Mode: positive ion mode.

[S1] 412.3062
# 20-100%
359.2584 [C23H35O3+ loss of 2 H2O + NH3], 341.2475 [C23H33O2+ loss of H9NO3], 341.2119, 228.1055, 147.0808 [C10H11O+]
# 5-20%
359.2227, 342.2512, 342.2151, 277.1435, 145.0653 [C10H9O+], 133.0653 [C9H9O+], 123.0808 [C8H11O+], 111.0807 [C7H11O+], 95.0857 [C7H11+], 85.0650 [C5H9O+], 81.0702 [C6H9+], 71.0495 [C4H7O+], 57.0704 [C4H9+]
Ion formula probably C23H42NO5+. tR 239 s.

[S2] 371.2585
# 20-100%
371.2585 [precursor], 354.2513, 353.2480 [C24H33O2+ loss of H2O], 335.2374 [C24H31O+ loss of 2 H2O], 177.0550 [C10H9O3+ loss of C14H26]
# 5-20%
355.2649, 336.2407, 317.2267 [C24H29+ loss of 3 H2O], 227.1433 [C16H19O+ loss of C8H16O2], 211.1489 [C16H19+ loss of C8H16O3], 209.1329 [C16H17+ loss of C8H18O3], 198.0590, 197.1334 [C15H17+ loss of C9H18O3], 159.1170 [C12H15+], 157.1015 [C12H13+], 145.1016 [C11H13+], 133.1015 [C10H13+], 95.0857 [C7H11+]
Likely formula C24H38O5 ([M+H-2H2O]+, ion C24H35O3+). Class: Steroids and steroid derivatives. tR 240 s.
Ranked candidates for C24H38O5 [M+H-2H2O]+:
- CC(CCC(=O)O)C1CCC2C3C(=CC(O)C12C)C1(C)CCC(O)CC1CC3O 12%
- CC(CCC(=O)O)C1CCC2C3C(=O)C(O)C4CC(O)CCC4(C)C3CCC12C 10%
- CC(CCC(=O)O)C1CCC2C3C(O)C=C4CC(O)CCC4(C)C3C(O)CC12C 3%
- none of these 75%

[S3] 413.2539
# 20-100%
359.2221 [C22H31O4+ loss of 3 H2O], 342.2154, 341.2117 [C22H29O3+ loss of H8O4], 228.1055, 123.0808 [C8H11O+]
# 5-20%
341.2446, 323.2009 [C22H27O2+ loss of H10O5], 151.0393 [C8H7O3+], 147.0808 [C10H11O+], 133.0652 [C9H9O+], 111.0806 [C7H11O+], 95.0858 [C7H11+], 93.0701 [C7H9+], 85.0650 [C5H9O+], 81.0701 [C6H9+], 71.0496 [C4H7O+], 67.0546 [C5H7+], 57.0705 [C4H9+]
Ion formula probably C22H37O7+. tR 240 s.

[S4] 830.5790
# 20-100%
407.2796 [C24H39O5+], 389.2690 [C24H37O4+], 371.2584 [C24H35O3+], 354.2512, 353.2478 [C24H33O2+], 335.2373 [C24H31O+], 271.1695 [C18H23O2+]
# 5-20%
424.3061 [C24H42NO5+], 408.2830, 390.2723, 372.2617, 336.2406, 317.2267 [C24H29+], 307.2422 [C23H31+], 253.1589 [C18H21O+], 245.1538 [C16H21O2+], 243.1382 [C16H19O2+], 235.1483 [C18H19+]
[2M+NH4]+ of C24H38O5; best candidate, uncertain: 3-alpha-7-beta-12-keto, CC(CCC(=O)O)C1CCC2C3C(O)CC4CC(O)CCC4(C)C3CC(=O)C12C. Class: Steroids and steroid derivatives. This ion alone may not settle the call. tR 241 s.

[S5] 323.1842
# 20-100%
323.1831 [precursor]
# 5-20%
287.2006, 238.1802, 157.1014 [C12H13+ loss of C4H15NaO5], 145.1015 [C11H13+ loss of C5H15NaO5], 133.1017 [C10H13+ loss of C6H15NaO5], 123.1172 [C9H15+], 121.1014 [C9H13+], 113.0598 [C6H9O2+], 109.1014 [C8H13+], 99.0443 [C5H7O2+], 91.8910, 91.8884, 81.0702 [C6H9+], 79.0547 [C6H7+], 62.0605
# 0-5%
182.0814, 167.1069 [C10H15O2+ loss of C6H13NaO3]
Likely formula C16H28O5 ([M+Na]+, ion C16H28NaO5+). This ion alone may not settle the call. tR 243 s.

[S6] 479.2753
# 20-100%
418.2600 [C24H36NO5+ loss of CH3NO2], 347.2336 [C20H31N2O3+ loss of C5H8O4], 330.2068 [C20H28NO3+ loss of C5H11NO4], 286.2171 [C19H28NO+ loss of C6H11NO6], 255.0978 [C11H15N2O5+], 123.0557 [C6H7N2O+]
# 5-20%
462.2496 [C25H36NO7+ loss of NH3], 419.2631, 331.2108, 287.2203, 174.0922 [C11H12NO+], 160.0760 [C10H10NO+], 124.0593, 109.1016 [C8H13+], 105.0703 [C8H9+], 95.0857 [C7H11+], 85.0286 [C4H5O2+], 81.0702 [C6H9+]
Ion formula probably C25H39N2O7+. tR 244 s.

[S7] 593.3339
# 20-100%
344.1733 [C19H24N2O4+•], 305.1023 [C16H17O6+], 303.1708 [C17H23N2O3+], 289.1550 [C16H21N2O3+], 287.0917 [C16H15O5+], 229.1338 [C14H17N2O+], 180.1023 [C10H14NO2+], 151.0393 [C8H7O3+], 149.0600 [C9H9O2+]
# 5-20%
345.1788, 343.1661 [C19H23N2O4+], 306.1059, 301.1551 [C17H21N2O3+], 290.1585, 288.0952, 271.1444 [C16H19N2O2+], 139.0395 [C7H7O3+], 124.0761 [C7H10NO+]
Likely formula C33H44N4O6 ([M+H]+, ion C33H45N4O6+). Class: Tetrapyrroles and derivatives. tR 244 s.
Ranked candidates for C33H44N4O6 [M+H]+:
- Urobilinogen, CCC1=C(C)C(Cc2[nH]c(Cc3[nH]c(CC4NC(=O)C(C)=C4CC)c(C)c3CCC(=O)O)c(CCC(=O)O)c2C)NC1=O 46%
- CCC1=C(C)C(=CC2=NC(Cc3[nH]c(CC4NC(=O)C(C)C4CC)c(C)c3CCC(=O)O)C(CCC(=O)O)=C2C)NC1=O 3%
- none of these 51%

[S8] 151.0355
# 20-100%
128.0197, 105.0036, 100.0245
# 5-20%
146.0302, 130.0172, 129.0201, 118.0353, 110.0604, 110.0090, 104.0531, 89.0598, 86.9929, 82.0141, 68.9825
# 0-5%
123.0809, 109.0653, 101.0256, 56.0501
Reads as magnesium adduct ion (MgC5H7N2O2+). tR 244 s.

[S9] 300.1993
# 20-100%
283.1731 [C16H27O2S+ loss of NH3], 187.1489 [C14H19+ loss of C2H11NO2S], 175.0394, 163.1484 [C12H19+ loss of C4H11NO2S], 159.1169 [C12H15+ loss of C4H15NO2S], 147.1172 [C11H15+ loss of C5H15NO2S], 133.1017 [C10H13+ loss of C6H17NO2S], 121.1015 [C9H13+ loss of C7H17NO2S], 109.1016 [C8H13+ loss of C8H17NO2S], 107.0858 [C8H11+ loss of C8H19NO2S], 95.0857 [C7H11+], 93.0701 [C7H9+], 81.0702 [C6H9+], 79.0545 [C6H7+], 69.0703 [C5H9+]
# 5-20%
119.0860 [C9H11+ loss of C7H19NO2S], 90.0551 [C3H8NO2+], 89.0598
Ion formula probably C16H30NO2S+. tR 247 s.

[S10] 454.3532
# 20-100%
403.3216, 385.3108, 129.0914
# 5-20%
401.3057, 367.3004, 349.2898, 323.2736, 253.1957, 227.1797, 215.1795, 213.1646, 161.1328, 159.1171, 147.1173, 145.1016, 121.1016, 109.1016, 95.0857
Ion formula probably C26H48NO5+. tR 247 s.

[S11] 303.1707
# 20-100%
180.1023 [C10H14NO2+ loss of C7H9NO], 175.0394 [C10H7O3+ loss of C7H16N2]
# 5-20%
181.1057, 176.0428, 124.0761 [C7H10NO+ loss of C10H13NO2]
# 0-5%
303.1698 [precursor], 217.0500, 138.0919, 126.0917, 120.0810, 112.0759, 96.0809, 86.0966, 83.0857, 81.0702, 69.0703
Ion formula probably C17H23N2O3+. tR 249 s.

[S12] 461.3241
# 20-100%
461.3240 [precursor]
# 5-20%
81.0700 [C6H9+]
# 0-5%
444.2745, 444.2435, 443.2400, 279.3383, 267.0810, 200.0945, 173.1332 [C13H17+], 159.1172 [C12H15+], 137.0608 [C8H9O2+], 133.1015 [C10H13+], 119.0860 [C9H11+], 109.1014 [C8H13+], 93.0702 [C7H9+], 90.0550, 85.0284 [C4H5O2+], 83.0857 [C6H11+]
Likely formula C26H46O5 ([M+Na]+, ion C26H46NaO5+). Class: Steroids and steroid derivatives. This ion alone may not settle the call. tR 249 s.

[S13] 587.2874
# 20-100%
345.1449 [C18H21N2O5+], 255.1495 [C16H19N2O+]
# 5-20%
346.1484, 256.1527, 238.1472, 237.1387 [C16H17N2+], 180.1021 [C10H14NO2+], 134.0968 [C9H12N+], 132.0812 [C9H10N+]
# 0-5%
569.2756, 464.2182, 299.1389, 257.1652, 240.1259, 155.0707 [C8H11O3+], 138.0555, 133.0891, 91.8902
Likely formula C33H38N4O6 ([M+H]+, ion C33H39N4O6+). Class: Tetrapyrroles and derivatives. tR 250 s.

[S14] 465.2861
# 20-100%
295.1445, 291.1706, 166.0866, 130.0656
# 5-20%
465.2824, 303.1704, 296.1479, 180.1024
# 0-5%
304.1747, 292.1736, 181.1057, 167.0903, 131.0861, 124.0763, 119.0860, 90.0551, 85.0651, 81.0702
Formula candidates: C27H37N4O3+, score 0.55. If right, neutral C27H36N4O3, [M+H]+. If C27H37N4O3+: peaks explained: 303.1704 C17H23N2O3+, 295.1445 C18H19N2O2+, 291.1706 C16H23N2O3+, 180.1024 C10H14NO2+, 166.0866 C9H12NO2+, 130.0656 C9H8N+. tR 250 s.

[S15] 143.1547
# 20-100%
121.9665, 114.1155, 100.1122 [C6H14N+ loss of C2H5N], 84.9599, 72.0812 [C4H10N+ loss of C4H9N]
# 5-20%
143.1548 [precursor], 120.0240, 115.1187, 113.1076 [C6H13N2+ loss of C2H6], 103.9557, 102.9704, 98.0966 [C6H12N+ loss of C2H7N], 98.0602, 86.0966 [C5H12N+ loss of C3H7N], 85.0762 [C4H9N2+ loss of C4H10], 85.0286, 79.0182
# 0-5%
62.9295
Likely formula C8H18N2 ([M+H]+, ion C8H19N2+). tR 250 s.

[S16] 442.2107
# 20-100%
442.2107 [precursor], 325.1529 [C17H22N2NaO3+ loss of C8H7N], 317.1264 [C18H18N2NaO2+ loss of C7H11NO], 313.1526 [C16H22N2NaO3+ loss of C9H7N], 202.0845 [C10H13NNaO2+], 188.0688 [C9H11NNaO2+]
# 5-20%
318.1302, 281.1628 [C16H22N2NaO+ loss of C9H7NO2], 203.0882, 189.0769 [C9H12NNaO2+•], 147.0661, 146.0580 [C7H9NNaO+], 130.0656 [C9H8N+], 130.0502 [C5H8NO3+], 81.0702 [C6H9+]
# 0-5%
326.1561, 277.2167, 84.0446 [C4H6NO+]
Likely formula C25H29N3O3 ([M+Na]+, ion C25H29N3NaO3+). tR 251 s.

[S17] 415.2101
# 20-100%
415.2097 [precursor], 399.2142, 397.1989 [C22H30NaO5+ loss of H2O]
# 5-20%
398.2014, 379.1889, 337.1761, 177.0549 [C10H9O3+], 159.1171 [C12H15+], 129.0551 [C6H9O3+], 118.0865, 111.0443 [C6H7O2+], 109.1013 [C8H13+], 101.0599 [C5H9O2+], 95.0857 [C7H11+], 87.0264, 81.0702 [C6H9+], 71.0859 [C5H11+], 57.0704 [C4H9+]
Ion formula probably C22H32NaO6+. tR 251 s.

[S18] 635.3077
# 20-100%
345.1448 [C18H21N2O5+], 180.1023 [C10H14NO2+]
# 5-20%
346.1483, 303.1710 [C17H23N2O3+]
# 0-5%
347.1503, 327.1352, 304.1739, 266.1179, 181.1056, 124.0760, 91.8902
Likely formula C34H42N4O8 ([M+H]+, ion C34H43N4O8+). Class: Tetrapyrroles and derivatives. tR 252 s.

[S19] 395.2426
# 20-100%
343.2280, 342.2148, 341.2115 [C22H29O3+ loss of 3 H2O], 325.2166, 323.2014 [C22H27O2+ loss of H8O4], 277.1436 [C16H21O4+ loss of C6H14O2], 155.0706 [C8H11O3+], 151.0395 [C8H7O3+], 147.0809 [C10H11O+], 145.0651 [C10H9O+], 133.0653 [C9H9O+], 109.1017 [C8H13+], 107.0860 [C8H11+], 107.0492 [C7H7O+], 95.0857 [C7H11+], 85.0651 [C5H9O+], 81.0701 [C6H9+], 67.0547 [C5H7+]
Likely formula C22H34O6 ([M+H]+, ion C22H35O6+). tR 252 s.

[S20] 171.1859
# 20-100%
142.1469, 113.1075 [C6H13N2+ loss of C4H10], 100.1122 [C6H14N+ loss of C4H9N]
# 5-20%
171.1858 [precursor], 143.1500, 101.1156, 89.0711, 86.0966 [C5H12N+ loss of C5H11N], 72.0811 [C4H10N+ loss of C6H13N], 72.0448
# 0-5%
141.1392, 128.1438 [C8H18N+ loss of C2H5N], 114.1110, 111.0807, 109.1014, 88.9527, 83.0858, 67.0547
Likely formula C10H22N2 ([M+H]+, ion C10H23N2+). tR 253 s.
Ranked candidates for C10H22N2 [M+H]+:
- N,N,N',N'-tetraethylethene-1,2-diamine, CCN(C=CN(CC)CC)CC 17%
- none of these 83%

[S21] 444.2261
# 20-100%
444.2261 [precursor], 315.1684 [C16H24N2NaO3+ loss of C9H7N], 202.0845 [C10H13NNaO2+], 148.0736 [C7H11NNaO+]
# 5-20%
327.1685 [C17H24N2NaO3+ loss of C8H7N], 316.1721, 203.0880, 130.0655 [C9H8N+], 130.0502 [C5H8NO3+]
# 0-5%
328.1714, 319.1411, 190.0845, 184.0737, 147.1170, 131.0859, 121.1014, 95.0856, 81.0701
Ion formula probably C25H31N3NaO3+. tR 253 s.

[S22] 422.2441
# 20-100%
371.2584, 353.2478 [C22H31N3O+•], 293.1862 [C16H25N2O3+ loss of C9H7N], 180.1023 [C10H14NO2+], 168.1022 [C9H14NO2+], 130.0656 [C9H8N+]
# 5-20%
335.2372 [C24H31O+ loss of CHN3O2], 131.0689, 108.0809 [C7H10N+]
# 0-5%
299.1394, 294.1896, 275.1755, 229.1588, 211.1483, 181.1057, 169.1059, 150.0917 [C9H12NO+], 126.0918
Likely formula C25H31N3O3 ([M+H]+, ion C25H32N3O3+). A better scan would help confirm this. tR 254 s.

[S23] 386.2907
# 20-100%
386.2905 [precursor], 109.1014 [C8H13+], 95.0857 [C7H11+], 85.0286 [C4H5O2+], 83.0858 [C6H11+], 60.0813 [C3H10N+]
# 5-20%
183.1749 [C12H23O+], 165.1641 [C12H21+], 123.1171 [C9H15+], 110.1048, 97.1014 [C7H13+], 81.0701 [C6H9+], 67.0547 [C5H7+]
# 0-5%
327.2169 [C18H31O5+ loss of C3H9N], 144.1024 [C7H14NO2+], 96.0890, 69.0702 [C5H9+], 55.0548 [C4H7+]
Likely formula C21H39NO5 ([M+H]+, ion C21H40NO5+). tR 256 s.

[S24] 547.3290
# 20-100%
303.1706 [C17H23N2O3+], 180.1022 [C10H14NO2+]
# 5-20%
304.1741, 257.1649 [C16H21N2O+], 181.1056, 140.0686, 134.0968 [C9H12N+], 124.0760 [C7H10NO+]
# 0-5%
423.2463, 422.2439, 298.1674, 297.1603, 258.1685, 243.1494, 164.0706, 150.0917, 138.0919, 135.1001
Ion formula probably C32H43N4O4+. tR 258 s.

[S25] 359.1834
# 20-100%
359.1835 [precursor]
# 5-20%
341.2114, 341.1734 [C19H26NaO4+ loss of H2O], 185.0968 [C13H13O+ loss of C6H15NaO4], 147.0809 [C10H11O+], 145.0653 [C10H9O+], 135.1173 [C10H15+], 133.1017 [C10H13+], 133.0652 [C9H9O+], 121.1016 [C9H13+], 109.1014 [C8H13+], 107.0857 [C8H11+], 95.0857 [C7H11+], 93.0701 [C7H9+], 83.0857 [C6H11+], 81.0701 [C6H9+], 67.0547 [C5H7+], 62.0606
Ion formula probably C19H28NaO5+. tR 259 s.

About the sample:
Species: Homo sapiens
MS platform: Q Exactive
Preparation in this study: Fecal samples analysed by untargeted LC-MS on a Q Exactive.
Clinical group: inflammatory bowel disease
Material: feces
Title: IBD Stool Samples Metabolomics
